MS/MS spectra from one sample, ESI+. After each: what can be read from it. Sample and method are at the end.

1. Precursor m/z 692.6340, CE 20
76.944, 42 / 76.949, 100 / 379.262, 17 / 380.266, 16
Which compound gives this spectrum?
Ion formula probably C47H82NO2+. Observed at 2.9 min.

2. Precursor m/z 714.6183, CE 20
71.075, 13 / 119.086, 9 C9H11+ / 282.279, 100 C18H36NO+ / 300.290, 15 C18H38NO2+
Best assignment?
Ion formula probably C49H80NO2+. This scan alone may not settle the call. Estimated probability 0.70. Observed at 1.2 min.

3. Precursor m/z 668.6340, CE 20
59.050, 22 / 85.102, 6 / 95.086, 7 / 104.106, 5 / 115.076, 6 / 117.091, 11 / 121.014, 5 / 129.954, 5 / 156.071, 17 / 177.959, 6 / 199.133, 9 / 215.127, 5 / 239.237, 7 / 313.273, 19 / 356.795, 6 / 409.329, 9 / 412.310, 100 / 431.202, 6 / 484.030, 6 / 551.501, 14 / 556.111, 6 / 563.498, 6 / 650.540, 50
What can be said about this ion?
Ion formula probably C45H82NO2+. Some main peaks are unassigned, so the spectrum may be mixed. Observed at 2.9 min.

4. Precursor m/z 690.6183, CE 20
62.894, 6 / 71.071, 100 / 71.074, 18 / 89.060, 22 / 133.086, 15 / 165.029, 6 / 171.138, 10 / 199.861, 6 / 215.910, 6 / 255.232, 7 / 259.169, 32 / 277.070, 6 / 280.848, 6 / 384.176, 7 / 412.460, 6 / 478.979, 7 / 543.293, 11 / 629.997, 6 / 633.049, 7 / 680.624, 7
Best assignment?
Ion formula probably C47H80NO2+. This scan alone may not settle the call. Some main peaks are unassigned, so the spectrum may be mixed. Observed at 1.7 min.

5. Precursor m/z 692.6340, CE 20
57.034, 21 C3H5O+ / 59.050, 100 C3H7O+ / 60.054, 6 / 73.029, 10 C3H5O2+ / 81.070, 3 / 87.045, 12 C4H7O2+ / 89.060, 5 / 99.081, 12 C6H11O+ / 101.097, 9 C6H13O+ / 108.086, 11 / 109.969, 3 / 115.076, 21 C6H11O2+ / 117.091, 51 C6H13O2+ / 118.094, 5 / 133.086, 6 / 157.122, 8 / 166.128, 5 / 175.133, 24 / 177.113, 4 / 184.073, 4 / 204.155, 3 / 233.175, 16 / 262.196, 4 / 277.218, 3 / 291.216, 4 / 343.092, 3 / 462.319, 3
Best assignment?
Ion formula probably C47H82NO2+. Estimated probability 0.56. Observed at 5.0 min.
Chance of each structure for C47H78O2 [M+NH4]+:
  CCCCCC=CCC=CCC=CCCCCC(=O)OC1CCC2(C)C(=CCC3C2CCC2(C)C(C(C)CCC(CC)C(C)C)CCC32)C1: 0.06
  CCCCCC=CCC=CCC=CCC=CCCCC(=O)OC1CCC2(C)C(CCC3C2CCC2(C)C(C(C)CCCC(C)C)CCC32)C1: 0.05
  not listed: 0.89

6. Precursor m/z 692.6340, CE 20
57.034, 17 C3H5O+ / 59.050, 100 C3H7O+ / 60.053, 3 / 87.045, 11 C4H7O2+ / 99.081, 8 C6H11O+ / 101.097, 9 C6H13O+ / 108.086, 8 / 115.076, 18 C6H11O2+ / 115.087, 6 / 117.091, 50 C6H13O2+ / 118.095, 3 / 137.107, 5 / 157.122, 6 / 159.138, 3 / 166.127, 4 / 175.133, 32 / 176.136, 4 / 195.149, 4 / 233.175, 27 / 234.179, 4 / 291.216, 8 / 349.259, 5 / 377.317, 3 / 378.319, 3 / 395.329, 3 / 396.331, 3 / 407.299, 3 / 551.505, 4
What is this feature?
Ion formula probably C47H82NO2+. The call may need more than this one scan. Estimated probability 0.51. Observed at 6.2 min.

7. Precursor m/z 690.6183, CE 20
59.050, 57 C3H7O+ / 87.045, 36 C4H7O2+ / 89.060, 28 / 117.091, 54 C6H13O2+ / 133.086, 23 / 171.138, 38 C10H19O2+ / 175.134, 31 / 233.174, 26 / 378.267, 100 / 647.936, 22
What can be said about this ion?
Ion formula probably C47H80NO2+. Estimated probability 0.60. Observed at 2.4 min.
Chance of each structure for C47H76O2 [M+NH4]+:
  CCC=CCC=CCC=CCC=CCCCCCC(=O)OC1CCC2(C)C(=CCC3C2CCC2(C)C(C(C)CCC(C)C(C)C)CCC32)C1: 0.19
  SE 29:1/18:4, CCC=CCC=CCC=CCC=CCCCCC(=O)OC1CCC2(C)C(=CCC3C2CCC2(C)C(C(C)CCC(CC)C(C)C)CCC32)C1: 0.08
  not listed: 0.73

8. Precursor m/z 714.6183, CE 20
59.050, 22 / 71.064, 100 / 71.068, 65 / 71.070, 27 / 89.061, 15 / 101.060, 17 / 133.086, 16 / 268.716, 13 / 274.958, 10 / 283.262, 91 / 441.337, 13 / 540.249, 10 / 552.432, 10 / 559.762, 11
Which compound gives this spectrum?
Ion formula probably C47H81NNaO2+. This ion alone may not settle the call. Observed at 2.4 min.

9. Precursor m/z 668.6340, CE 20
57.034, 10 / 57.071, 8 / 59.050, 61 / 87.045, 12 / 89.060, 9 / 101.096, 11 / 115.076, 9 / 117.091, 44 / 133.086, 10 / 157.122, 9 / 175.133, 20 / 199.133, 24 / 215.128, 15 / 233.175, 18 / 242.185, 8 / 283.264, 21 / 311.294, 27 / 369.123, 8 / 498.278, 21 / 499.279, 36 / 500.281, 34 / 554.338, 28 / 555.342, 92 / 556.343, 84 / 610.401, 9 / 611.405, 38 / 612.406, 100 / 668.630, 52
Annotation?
Ion formula probably C45H82NO2+. Some main peaks are unassigned, so the spectrum may be mixed. Observed at 6.9 min.

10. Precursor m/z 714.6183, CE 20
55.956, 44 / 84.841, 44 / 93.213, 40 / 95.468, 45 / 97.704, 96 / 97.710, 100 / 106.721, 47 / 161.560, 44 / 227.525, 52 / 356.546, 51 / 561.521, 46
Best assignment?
Ion formula probably C47H81NNaO2+. This ion alone may not settle the call. Some main peaks are unassigned, so the spectrum may be mixed. Observed at 1.7 min.

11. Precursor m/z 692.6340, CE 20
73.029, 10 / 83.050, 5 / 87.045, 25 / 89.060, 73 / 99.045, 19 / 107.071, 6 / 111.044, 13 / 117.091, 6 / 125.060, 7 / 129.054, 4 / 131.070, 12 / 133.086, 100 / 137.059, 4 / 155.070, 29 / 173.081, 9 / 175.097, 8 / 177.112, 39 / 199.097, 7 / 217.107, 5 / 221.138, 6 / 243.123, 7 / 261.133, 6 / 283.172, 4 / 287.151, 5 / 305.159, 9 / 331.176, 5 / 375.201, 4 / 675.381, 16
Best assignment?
Ion formula probably C47H82NO2+. This scan alone may not settle the call. Some main peaks are unassigned, so the spectrum may be mixed. Observed at 1.0 min.

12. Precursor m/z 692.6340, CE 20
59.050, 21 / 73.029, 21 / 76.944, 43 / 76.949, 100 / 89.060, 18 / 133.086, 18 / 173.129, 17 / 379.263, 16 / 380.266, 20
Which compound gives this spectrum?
Ion formula probably C47H82NO2+. Observed at 2.4 min.

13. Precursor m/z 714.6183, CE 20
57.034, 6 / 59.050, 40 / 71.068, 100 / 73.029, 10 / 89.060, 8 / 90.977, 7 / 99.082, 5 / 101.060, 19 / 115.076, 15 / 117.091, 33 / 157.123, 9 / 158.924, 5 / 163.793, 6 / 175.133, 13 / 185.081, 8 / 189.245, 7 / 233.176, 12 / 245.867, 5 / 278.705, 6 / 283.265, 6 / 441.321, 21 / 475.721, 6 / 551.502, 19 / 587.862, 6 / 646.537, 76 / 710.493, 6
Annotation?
Ion formula probably C47H81NNaO2+. This ion alone may not settle the call. Some main peaks are unassigned, so the spectrum may be mixed. Observed at 8.9 min.

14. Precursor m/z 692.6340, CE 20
57.034, 10 C3H5O+ / 59.050, 100 C3H7O+ / 73.029, 16 C3H5O2+ / 87.045, 14 C4H7O2+ / 87.063, 7 / 89.060, 19 / 99.080, 6 C6H11O+ / 101.096, 7 C6H13O+ / 102.068, 7 / 115.076, 10 C6H11O2+ / 117.091, 61 C6H13O2+ / 124.081, 7 / 131.089, 6 / 133.086, 27 / 146.094, 11 / 153.102, 12 / 175.117, 8 / 175.133, 31 / 177.113, 21 / 190.121, 11 / 227.201, 19 C14H27O2+ / 228.147, 7 / 233.174, 34 / 255.232, 20 C16H31O2+ / 277.215, 6 C18H29O2+ / 291.217, 7 / 500.375, 6 / 645.204, 7
Best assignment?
Ion formula probably C47H82NO2+. This scan alone may not settle the call. Estimated probability 0.69. Observed at 3.7 min.
Chance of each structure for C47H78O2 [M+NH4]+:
  CCCCCC=CCC=CCC=CCCCCC(=O)OC1CCC2(C)C(=CCC3C2CCC2(C)C(C(C)CCC(CC)C(C)C)CCC32)C1: 0.06
  not listed: 0.94

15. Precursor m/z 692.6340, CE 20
57.034, 7 C3H5O+ / 59.050, 75 C3H7O+ / 60.057, 8 / 71.063, 26 / 71.068, 100 / 73.029, 26 C3H5O2+ / 87.045, 13 C4H7O2+ / 89.060, 21 / 89.082, 7 / 100.112, 16 / 115.076, 20 C6H11O2+ / 117.091, 37 C6H13O2+ / 133.086, 17 / 137.825, 7 / 137.836, 6 / 165.091, 6 C10H13O2+ / 175.134, 12 / 177.112, 13 / 184.073, 14 / 233.174, 12 / 277.214, 8 C18H29O2+ / 286.268, 6 / 577.516, 12 / 633.787, 10
Identity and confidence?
Ion formula probably C47H82NO2+. This scan alone may not settle the call. Estimated probability 0.69. Observed at 7.9 min.

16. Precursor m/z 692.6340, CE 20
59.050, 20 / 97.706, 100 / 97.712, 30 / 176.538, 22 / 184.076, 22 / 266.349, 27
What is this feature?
Ion formula probably C47H82NO2+. This scan alone may not settle the call. Some main peaks are unassigned, so the spectrum may be mixed. Observed at 1.6 min.

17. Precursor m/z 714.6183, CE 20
57.035, 16 C3H5O+ / 59.050, 100 C3H7O+ / 63.087, 7 / 73.030, 9 C3H5O2+ / 89.060, 21 / 101.060, 16 C5H9O2+ / 102.068, 13 / 108.132, 8 / 115.076, 21 C6H11O2+ / 117.091, 51 C6H13O2+ / 133.087, 22 / 153.102, 9 / 175.132, 35 / 176.136, 9 / 177.113, 9 / 221.139, 14 / 227.201, 58 C14H27O2+ / 228.205, 12 / 230.263, 9 / 233.174, 16 / 255.232, 62 C16H31O2+ / 287.148, 8 / 413.307, 16 / 441.339, 18 / 570.034, 9 / 623.847, 8 / 679.562, 12
What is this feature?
Ion formula probably C47H81NNaO2+. This ion alone may not settle the call. Estimated probability 0.63. Observed at 3.7 min.

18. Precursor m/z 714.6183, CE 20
57.034, 16 C3H5O+ / 59.050, 100 C3H7O+ / 73.029, 8 C3H5O2+ / 87.044, 7 C4H7O2+ / 99.081, 9 C6H11O+ / 101.060, 18 C5H9O2+ / 101.097, 7 C6H13O+ / 115.076, 12 C6H11O2+ / 117.091, 57 C6H13O2+ / 157.123, 9 / 166.128, 6 / 173.117, 9 / 175.133, 30 / 184.073, 9 C10H11NNaO+ / 210.991, 6 / 233.175, 28 / 268.264, 6 C17H34NO+ / 291.218, 8
What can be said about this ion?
Ion formula probably C47H81NNaO2+. This ion alone may not settle the call. Estimated probability 0.51. Observed at 6.7 min.

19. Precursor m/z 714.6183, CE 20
57.034, 16 C3H5O+ / 59.050, 55 C3H7O+ / 71.063, 26 / 71.068, 100 / 71.070, 26 / 87.044, 9 C4H7O2+ / 101.060, 17 C5H9O2+ / 101.097, 8 C6H13O+ / 117.091, 32 C6H13O2+ / 157.122, 8 / 175.133, 26 / 213.112, 22 / 337.273, 21 / 368.286, 9 / 441.318, 23 / 469.350, 20 / 523.472, 12 / 551.503, 11 / 679.553, 16
Annotation?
Ion formula probably C47H81NNaO2+. This ion alone may not settle the call. Estimated probability 0.51. Observed at 7.5 min.

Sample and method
Organism: Homo sapiens
Mass spectrometer: Thermo Q Exactive Plus Orbitrap
Clinical group: lean
Material: adipose tissue
Sample metadata: depot location: Subcutaneous
Study: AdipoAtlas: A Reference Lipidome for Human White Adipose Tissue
